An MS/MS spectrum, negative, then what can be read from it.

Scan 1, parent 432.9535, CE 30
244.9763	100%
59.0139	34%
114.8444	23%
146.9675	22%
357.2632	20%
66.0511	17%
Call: Likely inorganic or metal-containing ion. A better scan would help confirm this. Estimated probability 0.78. The spectrum may be mixed. Retention time: 24.2 min.

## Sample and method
Organism: Caenorhabditis elegans
Acquired on: Thermo Orbitrap ID-X Tribrid
Sample metadata: medium: NGM plates with OP50, 51 mM NaCl; method: negative mode lipidomics, C18; genotype: osm-8(dr170) ptr-23(dr180) double mutant; material: whole worms (day 1 adults); time: day 1 adult; sample source: C.Elegans tissue
Study: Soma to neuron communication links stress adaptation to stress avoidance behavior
